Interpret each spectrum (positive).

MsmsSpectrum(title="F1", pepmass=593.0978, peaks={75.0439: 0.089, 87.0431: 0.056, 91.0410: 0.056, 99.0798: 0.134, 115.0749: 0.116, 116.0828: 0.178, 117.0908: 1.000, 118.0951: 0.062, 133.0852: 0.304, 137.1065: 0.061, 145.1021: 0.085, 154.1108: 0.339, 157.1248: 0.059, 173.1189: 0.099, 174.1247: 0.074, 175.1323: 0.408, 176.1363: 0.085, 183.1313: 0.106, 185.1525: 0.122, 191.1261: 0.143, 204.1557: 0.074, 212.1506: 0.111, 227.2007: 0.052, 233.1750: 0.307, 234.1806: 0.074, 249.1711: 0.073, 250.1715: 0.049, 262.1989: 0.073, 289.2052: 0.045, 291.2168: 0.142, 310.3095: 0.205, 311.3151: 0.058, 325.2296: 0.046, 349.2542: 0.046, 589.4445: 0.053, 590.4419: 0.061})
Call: Low-mass fragments fit 137.1065 C8H13N2+, 87.0431 C4H7O2+, 75.0439 C3H7O2+. tR 512 s.

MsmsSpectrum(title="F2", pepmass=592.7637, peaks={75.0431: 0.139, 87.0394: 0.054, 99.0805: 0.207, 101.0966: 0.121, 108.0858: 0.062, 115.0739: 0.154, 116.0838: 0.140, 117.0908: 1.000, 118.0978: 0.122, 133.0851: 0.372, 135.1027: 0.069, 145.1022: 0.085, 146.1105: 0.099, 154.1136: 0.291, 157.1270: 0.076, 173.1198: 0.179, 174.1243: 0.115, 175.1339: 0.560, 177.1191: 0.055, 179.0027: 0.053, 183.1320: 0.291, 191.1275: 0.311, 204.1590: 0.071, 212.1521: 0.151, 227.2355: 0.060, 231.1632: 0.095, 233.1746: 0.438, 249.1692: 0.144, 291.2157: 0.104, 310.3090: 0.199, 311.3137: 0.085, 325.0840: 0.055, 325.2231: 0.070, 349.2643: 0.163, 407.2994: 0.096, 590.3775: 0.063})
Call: Low-mass fragments fit 118.0978 C4H12N3O+, 101.0966 C6H13O+, 99.0805 C6H11O+, 75.0431 C3H7O2+. tR 514 s.

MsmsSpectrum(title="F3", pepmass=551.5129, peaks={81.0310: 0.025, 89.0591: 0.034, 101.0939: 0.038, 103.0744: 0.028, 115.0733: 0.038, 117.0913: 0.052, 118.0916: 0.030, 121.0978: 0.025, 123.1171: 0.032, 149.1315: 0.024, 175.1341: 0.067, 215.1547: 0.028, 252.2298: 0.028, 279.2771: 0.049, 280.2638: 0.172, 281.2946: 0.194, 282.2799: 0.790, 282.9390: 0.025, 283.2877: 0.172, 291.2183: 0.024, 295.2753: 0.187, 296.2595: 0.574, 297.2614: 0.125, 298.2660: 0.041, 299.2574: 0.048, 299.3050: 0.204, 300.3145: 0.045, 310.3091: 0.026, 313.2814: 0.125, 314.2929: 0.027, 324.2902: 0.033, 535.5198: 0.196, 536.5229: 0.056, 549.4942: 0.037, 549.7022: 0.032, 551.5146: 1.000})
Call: Low-mass fragments fit 117.0913 C6H13O2+. Tentative formulas, best first: C34H67N2O3+, score 0.26. tR 515 s.

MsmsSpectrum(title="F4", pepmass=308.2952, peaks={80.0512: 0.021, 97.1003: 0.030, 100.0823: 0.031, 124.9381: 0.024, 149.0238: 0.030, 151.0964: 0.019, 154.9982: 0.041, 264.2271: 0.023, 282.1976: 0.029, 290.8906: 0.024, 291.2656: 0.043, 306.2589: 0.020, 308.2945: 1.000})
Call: Best ion formula, uncertain: C20H38NO+. tR 540 s.

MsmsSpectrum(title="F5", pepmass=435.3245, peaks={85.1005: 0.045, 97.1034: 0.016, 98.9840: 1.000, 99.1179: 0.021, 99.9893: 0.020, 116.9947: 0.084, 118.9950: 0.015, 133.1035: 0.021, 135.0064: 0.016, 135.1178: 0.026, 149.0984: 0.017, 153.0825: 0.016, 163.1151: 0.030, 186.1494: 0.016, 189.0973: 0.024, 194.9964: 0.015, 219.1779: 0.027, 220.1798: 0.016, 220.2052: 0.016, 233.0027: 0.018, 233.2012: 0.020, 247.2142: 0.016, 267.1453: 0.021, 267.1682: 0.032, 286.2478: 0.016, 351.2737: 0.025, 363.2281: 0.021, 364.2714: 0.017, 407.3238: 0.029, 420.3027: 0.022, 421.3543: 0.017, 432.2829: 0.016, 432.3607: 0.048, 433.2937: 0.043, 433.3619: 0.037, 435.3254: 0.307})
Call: Best ion formula, uncertain: C23H48O5P+. tR 547 s.
Fragment ions: 435.3254 C23H48O5P+ precursor; 98.9840 H4O4P+; 85.1005 C6H13+

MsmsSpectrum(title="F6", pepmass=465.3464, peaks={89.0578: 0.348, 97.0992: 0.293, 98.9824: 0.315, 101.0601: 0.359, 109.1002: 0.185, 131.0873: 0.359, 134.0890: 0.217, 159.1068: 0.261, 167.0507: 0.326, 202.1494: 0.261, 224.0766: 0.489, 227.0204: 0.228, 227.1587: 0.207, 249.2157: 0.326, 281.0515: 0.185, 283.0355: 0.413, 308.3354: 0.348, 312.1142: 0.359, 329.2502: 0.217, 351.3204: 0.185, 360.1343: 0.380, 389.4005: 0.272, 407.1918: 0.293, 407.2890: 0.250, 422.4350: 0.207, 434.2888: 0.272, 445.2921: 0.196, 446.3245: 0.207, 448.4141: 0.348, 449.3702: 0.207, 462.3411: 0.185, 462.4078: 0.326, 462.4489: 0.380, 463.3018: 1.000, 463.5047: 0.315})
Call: Low-mass fragments fit 109.1002 C8H13+, 101.0601 C5H9O2+. tR 551 s.

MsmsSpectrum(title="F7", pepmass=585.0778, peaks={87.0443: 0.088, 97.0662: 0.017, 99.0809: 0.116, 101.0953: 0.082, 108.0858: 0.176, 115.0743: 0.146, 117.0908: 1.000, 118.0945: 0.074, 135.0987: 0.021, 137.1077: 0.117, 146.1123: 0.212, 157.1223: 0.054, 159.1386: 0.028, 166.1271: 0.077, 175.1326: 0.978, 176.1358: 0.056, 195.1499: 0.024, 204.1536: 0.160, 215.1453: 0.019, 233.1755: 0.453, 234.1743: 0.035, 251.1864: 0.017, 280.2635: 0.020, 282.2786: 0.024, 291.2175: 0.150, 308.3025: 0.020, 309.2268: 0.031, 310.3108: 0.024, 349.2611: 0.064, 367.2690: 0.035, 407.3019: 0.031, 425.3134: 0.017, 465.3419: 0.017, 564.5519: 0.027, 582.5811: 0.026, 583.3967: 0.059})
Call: Low-mass fragments fit 157.1223 C9H17O2+, 137.1077 C8H13N2+, 99.0809 C6H11O+, 87.0443 C4H7O2+. tR 552 s.

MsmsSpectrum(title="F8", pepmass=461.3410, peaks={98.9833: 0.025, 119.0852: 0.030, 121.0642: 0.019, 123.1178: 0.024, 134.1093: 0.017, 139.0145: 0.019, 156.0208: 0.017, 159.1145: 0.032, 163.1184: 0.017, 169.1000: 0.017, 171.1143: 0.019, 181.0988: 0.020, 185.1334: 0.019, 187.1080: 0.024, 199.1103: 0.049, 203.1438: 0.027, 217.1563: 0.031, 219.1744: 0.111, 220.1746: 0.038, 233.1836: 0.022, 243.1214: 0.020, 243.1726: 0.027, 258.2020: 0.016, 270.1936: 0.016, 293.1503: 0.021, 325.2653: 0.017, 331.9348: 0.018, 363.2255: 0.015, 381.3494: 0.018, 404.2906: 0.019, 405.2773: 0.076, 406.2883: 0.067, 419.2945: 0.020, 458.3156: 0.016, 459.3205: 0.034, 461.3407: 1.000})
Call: Mass differences fit C3H6 to 419.2945, C4H8 to 405.2773. Low-mass fragments fit 119.0852 C9H11+. tR 552 s.

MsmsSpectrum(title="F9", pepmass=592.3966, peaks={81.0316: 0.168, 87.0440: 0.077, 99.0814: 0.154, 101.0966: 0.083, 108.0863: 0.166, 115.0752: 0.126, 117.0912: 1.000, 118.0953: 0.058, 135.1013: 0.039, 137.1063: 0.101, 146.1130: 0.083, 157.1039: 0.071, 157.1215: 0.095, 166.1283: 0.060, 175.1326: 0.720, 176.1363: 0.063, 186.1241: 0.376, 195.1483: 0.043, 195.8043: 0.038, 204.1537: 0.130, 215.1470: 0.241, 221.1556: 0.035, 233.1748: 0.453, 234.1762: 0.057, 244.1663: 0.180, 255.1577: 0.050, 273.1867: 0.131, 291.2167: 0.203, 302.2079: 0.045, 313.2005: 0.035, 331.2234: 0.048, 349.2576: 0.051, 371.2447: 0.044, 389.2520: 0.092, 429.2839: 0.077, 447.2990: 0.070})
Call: Low-mass fragments fit 137.1063 C8H13N2+, 117.0912 C6H13O2+, 101.0966 C6H13O+, 87.0440 C4H7O2+. tR 554 s.

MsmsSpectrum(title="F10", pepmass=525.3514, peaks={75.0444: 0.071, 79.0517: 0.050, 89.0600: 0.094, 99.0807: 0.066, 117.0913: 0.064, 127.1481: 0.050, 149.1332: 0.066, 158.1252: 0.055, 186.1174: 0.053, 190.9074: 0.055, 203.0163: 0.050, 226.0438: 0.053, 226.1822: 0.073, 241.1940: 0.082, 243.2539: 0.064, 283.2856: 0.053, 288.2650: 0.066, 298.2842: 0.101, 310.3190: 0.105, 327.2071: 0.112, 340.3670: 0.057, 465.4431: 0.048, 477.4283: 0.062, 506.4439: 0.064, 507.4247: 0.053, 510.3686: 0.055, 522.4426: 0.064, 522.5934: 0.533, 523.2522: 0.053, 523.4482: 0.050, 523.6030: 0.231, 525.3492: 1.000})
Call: Low-mass fragments fit 149.1332 C11H17+, 127.1481 C9H19+, 117.0913 C6H13O2+, 99.0807 C6H11O+, 89.0600 C4H9O2+, 75.0444 C3H7O2+. Commonly read as 89.0600 (polyethylene glycol unit), though other structures fit. tR 571 s.

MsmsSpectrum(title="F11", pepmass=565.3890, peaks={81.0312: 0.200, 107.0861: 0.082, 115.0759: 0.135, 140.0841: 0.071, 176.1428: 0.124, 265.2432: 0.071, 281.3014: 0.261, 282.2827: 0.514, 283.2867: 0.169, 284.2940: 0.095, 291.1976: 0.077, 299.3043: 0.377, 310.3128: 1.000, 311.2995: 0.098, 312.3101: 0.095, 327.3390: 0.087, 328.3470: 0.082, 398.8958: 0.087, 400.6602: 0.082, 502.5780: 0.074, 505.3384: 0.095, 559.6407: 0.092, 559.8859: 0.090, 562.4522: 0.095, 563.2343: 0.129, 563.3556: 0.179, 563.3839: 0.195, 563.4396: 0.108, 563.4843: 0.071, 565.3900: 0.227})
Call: Low-mass fragments fit 115.0759 C6H11O2+, 107.0861 C8H11+. tR 571 s.

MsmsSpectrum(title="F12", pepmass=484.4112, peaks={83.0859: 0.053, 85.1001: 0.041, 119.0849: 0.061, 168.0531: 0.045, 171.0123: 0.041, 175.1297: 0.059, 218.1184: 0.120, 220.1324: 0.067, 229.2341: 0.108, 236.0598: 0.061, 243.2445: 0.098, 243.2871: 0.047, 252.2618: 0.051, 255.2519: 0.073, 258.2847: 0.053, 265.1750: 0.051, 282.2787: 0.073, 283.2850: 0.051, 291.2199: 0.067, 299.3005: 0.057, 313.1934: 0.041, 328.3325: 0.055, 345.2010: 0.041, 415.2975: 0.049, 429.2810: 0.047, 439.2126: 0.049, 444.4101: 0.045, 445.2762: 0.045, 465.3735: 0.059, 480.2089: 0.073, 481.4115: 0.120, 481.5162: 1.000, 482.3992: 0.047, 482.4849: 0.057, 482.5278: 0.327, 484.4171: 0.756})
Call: Low-mass fragments fit 119.0849 C9H11+, 83.0859 C6H11+. tR 574 s.

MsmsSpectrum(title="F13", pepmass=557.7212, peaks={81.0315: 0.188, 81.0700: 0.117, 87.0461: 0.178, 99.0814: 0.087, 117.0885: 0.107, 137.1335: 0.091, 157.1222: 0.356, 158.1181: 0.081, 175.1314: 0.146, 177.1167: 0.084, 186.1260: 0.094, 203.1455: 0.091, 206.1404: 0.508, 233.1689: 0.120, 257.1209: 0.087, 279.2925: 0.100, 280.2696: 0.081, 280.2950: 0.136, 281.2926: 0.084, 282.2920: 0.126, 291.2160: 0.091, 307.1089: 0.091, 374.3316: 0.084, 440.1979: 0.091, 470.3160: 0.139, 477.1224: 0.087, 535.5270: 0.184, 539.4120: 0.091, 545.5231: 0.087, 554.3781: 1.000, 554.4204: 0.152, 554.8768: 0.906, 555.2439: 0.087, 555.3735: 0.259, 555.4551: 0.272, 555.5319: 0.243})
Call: Low-mass fragments fit 158.1181 C8H16NO2+, 157.1222 C9H17O2+, 81.0700 C6H9+. tR 575 s.

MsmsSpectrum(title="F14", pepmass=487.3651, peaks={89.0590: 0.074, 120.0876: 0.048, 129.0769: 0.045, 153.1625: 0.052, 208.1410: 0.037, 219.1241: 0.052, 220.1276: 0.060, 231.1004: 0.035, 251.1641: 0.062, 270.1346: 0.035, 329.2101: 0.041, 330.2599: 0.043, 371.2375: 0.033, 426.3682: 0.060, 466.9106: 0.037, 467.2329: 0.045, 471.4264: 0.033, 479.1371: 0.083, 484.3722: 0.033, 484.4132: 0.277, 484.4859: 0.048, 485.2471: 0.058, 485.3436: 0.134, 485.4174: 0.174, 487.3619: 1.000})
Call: Low-mass fragments fit 153.1625 C11H21+, 89.0590 C4H9O2+. Commonly read as 89.0590 (polyethylene glycol unit), though other structures fit. tR 577 s.

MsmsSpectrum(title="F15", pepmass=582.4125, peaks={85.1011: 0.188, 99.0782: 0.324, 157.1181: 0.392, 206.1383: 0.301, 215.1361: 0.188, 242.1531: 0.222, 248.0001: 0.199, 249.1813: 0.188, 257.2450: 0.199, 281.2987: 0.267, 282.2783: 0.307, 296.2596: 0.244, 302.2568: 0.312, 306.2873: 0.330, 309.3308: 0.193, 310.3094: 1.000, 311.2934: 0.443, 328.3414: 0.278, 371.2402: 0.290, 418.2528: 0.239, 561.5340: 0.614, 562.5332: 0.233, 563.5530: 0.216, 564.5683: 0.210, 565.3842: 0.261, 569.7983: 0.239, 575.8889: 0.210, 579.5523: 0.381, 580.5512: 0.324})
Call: Mass differences fit NH3 to 565.3842. Low-mass fragments fit 85.1011 C6H13+. tR 583 s.

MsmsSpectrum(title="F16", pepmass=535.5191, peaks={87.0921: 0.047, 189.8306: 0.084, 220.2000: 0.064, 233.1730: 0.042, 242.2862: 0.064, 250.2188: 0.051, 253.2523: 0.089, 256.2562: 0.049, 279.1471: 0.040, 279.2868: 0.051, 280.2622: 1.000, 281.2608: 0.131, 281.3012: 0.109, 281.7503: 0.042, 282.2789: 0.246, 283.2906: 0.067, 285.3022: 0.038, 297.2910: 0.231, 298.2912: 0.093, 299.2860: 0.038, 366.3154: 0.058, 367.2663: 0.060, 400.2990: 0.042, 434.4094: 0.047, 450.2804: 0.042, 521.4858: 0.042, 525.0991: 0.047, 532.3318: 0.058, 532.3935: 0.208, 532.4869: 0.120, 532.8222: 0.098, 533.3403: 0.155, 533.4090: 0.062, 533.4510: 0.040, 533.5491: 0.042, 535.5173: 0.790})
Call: Best ion formula, uncertain: C34H67N2O2+. tR 607 s.
Fragment ions: 535.5173 C34H67N2O2+ precursor; 297.2910 C18H37N2O+; 282.2789 C18H36NO+; 280.2622 C18H34NO+; 253.2523 C17H33O+; 87.0921 C4H11N2+

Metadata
Mass spectrometer: maXis
Study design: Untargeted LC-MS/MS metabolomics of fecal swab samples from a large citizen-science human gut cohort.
This injection: run type: blank
Dataset: AmericanGut3K dataset
